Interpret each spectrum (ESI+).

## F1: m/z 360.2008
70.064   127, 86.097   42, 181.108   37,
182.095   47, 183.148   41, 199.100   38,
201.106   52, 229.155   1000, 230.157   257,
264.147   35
Tentative composition C24H26NO2+. Possibly formed in the source. Much of the strong signal is not assigned to this ion. Elutes at 2.4 min.

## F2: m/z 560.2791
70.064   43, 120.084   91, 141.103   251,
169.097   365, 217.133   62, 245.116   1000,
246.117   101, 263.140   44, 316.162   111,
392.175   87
[M+H]+ of C27H37N5O8; probably CC(N)C(=O)N1CCCC1C(=O)NC(Cc1ccccc1)C(=O)N1CCCC1C(=O)NC(CCC(=O)O)C(=O)O or a near isomer. Class: Polypeptides. (p = 0.76). Elutes at 2.4 min.
Possible structures for C27H37N5O8 [M+H]+ (probability): CC(N)C(=O)N1CCCC1C(=O)NC(Cc1ccccc1)C(=O)N1CCCC1C(=O)NC(CCC(=O)O)C(=O)O: 0.76; none of these: 0.24

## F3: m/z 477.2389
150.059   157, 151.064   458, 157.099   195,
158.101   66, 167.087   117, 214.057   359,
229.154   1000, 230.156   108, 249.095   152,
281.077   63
Fragment formulas: 229.154 C11H21N2O3+, 150.059 C5H12NO2S+. C20H37N4O7S+; most likely C20H36N4O7S as [M+H]+. No structure assigned. (p = 0.80). Elutes at 2.1 min.

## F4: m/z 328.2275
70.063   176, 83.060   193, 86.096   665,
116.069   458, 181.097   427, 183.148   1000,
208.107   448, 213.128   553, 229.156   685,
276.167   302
Tentative composition C16H30N3O4+. A better scan would help confirm this. (p = 0.83). Elutes at 2.2 min.
Possible structures for C16H29N3O4 [M+H]+ (probability): Ile-Pro-Val, CCC(C)C(N)C(=O)N1CCCC1C(=O)NC(C(=O)O)C(C)C: 0.16; Leu-Pro-Val, CC(C)CC(N)C(=O)N1CCCC1C(=O)NC(C(=O)O)C(C)C: 0.04; none of these: 0.80

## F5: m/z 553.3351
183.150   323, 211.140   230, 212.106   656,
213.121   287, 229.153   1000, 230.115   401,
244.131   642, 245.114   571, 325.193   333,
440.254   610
C26H45N6O7+; most likely C26H44N6O7 as [M+H]+. No structure assigned. A better scan would help confirm this. (p = 0.89). Elutes at 2.4 min.
Possible structures for C26H44N6O7 [M+H]+ (probability): CC(C)CC(N)C(=O)N1CCCC1C(=O)NC(C(=O)N1CCCC1C(=O)NC(CCC(N)=O)C(=O)O)C(C)C: 0.30; CCC(C)C(N)C(=O)N1CCCC1C(=O)NC(C(=O)N1CCCC1C(=O)NC(CCC(N)=O)C(=O)O)C(C)C (in silico): 0.06; none of these: 0.64

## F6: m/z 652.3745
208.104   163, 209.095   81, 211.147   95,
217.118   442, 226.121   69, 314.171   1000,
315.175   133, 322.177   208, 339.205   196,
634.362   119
C30H50N7O9+; most likely C30H49N7O9 as [M+H]+. No structure assigned. Class: Polypeptides. (p = 0.85). Elutes at 2.4 min.
Possible structures for C30H49N7O9 [M+H]+ (probability): CC(C)CC(NC(=O)C1CCCN1C(=O)C(N)CCC(N)=O)C(=O)N1CCCC1C(=O)N1CCCC1C(=O)NC(C(=O)O)C(C)O (in silico): 0.13; none of these: 0.87

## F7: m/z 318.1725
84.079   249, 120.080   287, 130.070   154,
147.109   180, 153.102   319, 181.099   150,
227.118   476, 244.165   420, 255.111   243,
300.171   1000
Tentative composition C18H24NO4+. A better scan would help confirm this. Much of the strong signal is not assigned to this ion. Elutes at 2.1 min.

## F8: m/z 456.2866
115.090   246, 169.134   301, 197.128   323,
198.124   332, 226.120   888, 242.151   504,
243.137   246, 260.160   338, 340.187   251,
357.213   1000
C21H38N5O6+; most likely C21H37N5O6 as [M+H]+. No structure assigned. A better scan would help confirm this. (p = 0.85). Elutes at 2.4 min.
Possible structures for C21H37N5O6 [M+H]+ (probability): CC(C)CC(NC(=O)C(CCC(N)=O)NC(=O)C1CCCN1C(=O)C(N)C(C)C)C(=O)O (in silico): 0.12; CCC(C)C(NC(=O)C(CCC(N)=O)NC(=O)C1CCCN1C(=O)C(N)C(C)C)C(=O)O (in silico): 0.04; none of these: 0.84

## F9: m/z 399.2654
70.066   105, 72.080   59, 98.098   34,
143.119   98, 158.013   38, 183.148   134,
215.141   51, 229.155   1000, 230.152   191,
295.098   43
Tentative composition C19H35N4O5+. A better scan would help confirm this. (p = 0.79). Elutes at 2.4 min.
Possible structures for C19H34N4O5 [M+H]+ (probability): CCC(C)C(NC(=O)C1CCCN1C(=O)C(NC(=O)C(C)N)C(C)C)C(=O)O: 0.11; none of these: 0.89

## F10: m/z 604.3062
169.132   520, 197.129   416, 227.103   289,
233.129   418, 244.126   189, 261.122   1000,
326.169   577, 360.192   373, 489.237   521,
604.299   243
Tentatively beta-casochemotide-1, CC(C)C(NC(=O)C1CCCN1C(=O)C(N)Cc1ccc(O)cc1)C(=O)NC(CCC(=O)O)C(=O)N1CCCC1C(=O)O or a related isomer (C29H41N5O9, [M+H]+). Class: Polypeptides. A better scan would help confirm this. (p = 0.51). Elutes at 2.3 min.
Possible structures for C29H41N5O9 [M+H]+ (probability): beta-casochemotide-1, CC(C)C(NC(=O)C1CCCN1C(=O)C(N)Cc1ccc(O)cc1)C(=O)NC(CCC(=O)O)C(=O)N1CCCC1C(=O)O: 0.37; none of these: 0.63

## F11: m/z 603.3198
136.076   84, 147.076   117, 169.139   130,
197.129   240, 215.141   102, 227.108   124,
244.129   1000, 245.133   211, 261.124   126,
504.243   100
Tentative composition C29H43N6O8+. A better scan would help confirm this. (p = 0.70). Elutes at 2.1 min.
Possible structures for C29H42N6O8 [M+H]+ (probability): CC(C)C(N)C(=O)N1CCCC1C(=O)NC(Cc1ccc(O)cc1)C(=O)N1CCCC1C(=O)NC(CCC(N)=O)C(=O)O: 0.24; none of these: 0.76

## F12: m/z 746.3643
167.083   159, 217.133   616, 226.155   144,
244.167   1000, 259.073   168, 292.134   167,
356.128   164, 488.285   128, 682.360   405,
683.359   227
Tentative composition C35H52N7O9S+. A better scan would help confirm this. (p = 0.65). Elutes at 2.3 min.
Possible structures for C35H51N7O9S [M+H]+ (probability): CS(=O)CCC(NC(=O)C1CCC(=O)N1)C(=O)N1CCCC1C(=O)NC(Cc1ccccc1)C(=O)N1CCCC1C(=O)NC(CCCCN)C(=O)O (in silico): 0.10; none of these: 0.90

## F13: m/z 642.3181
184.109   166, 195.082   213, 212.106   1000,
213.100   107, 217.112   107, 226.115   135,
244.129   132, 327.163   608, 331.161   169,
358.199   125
C27H44N7O11+; most likely C27H43N7O11 as [M+H]+. No structure assigned. A better scan would help confirm this. (p = 0.77). Elutes at 2.3 min.

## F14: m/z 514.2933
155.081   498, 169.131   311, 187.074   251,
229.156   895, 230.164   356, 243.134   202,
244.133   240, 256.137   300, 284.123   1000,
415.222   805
C23H40N5O8+; most likely C23H39N5O8 as [M+H]+. No structure assigned. A better scan would help confirm this. (p = 0.87). Elutes at 2.4 min.

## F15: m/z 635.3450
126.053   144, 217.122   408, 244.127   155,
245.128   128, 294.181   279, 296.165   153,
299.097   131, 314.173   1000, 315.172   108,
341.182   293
Tentative composition C30H47N6O9+. A better scan would help confirm this. (p = 0.72). Elutes at 2.4 min.

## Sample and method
Species: Pseudomonas aeruginosa
Mass spectrometer: microTOF LC
Preparation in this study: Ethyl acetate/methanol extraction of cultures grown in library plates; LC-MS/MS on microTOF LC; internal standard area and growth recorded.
Strain: PA14
Genotype: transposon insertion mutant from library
Extract: ethyl acetate/methanol
Title: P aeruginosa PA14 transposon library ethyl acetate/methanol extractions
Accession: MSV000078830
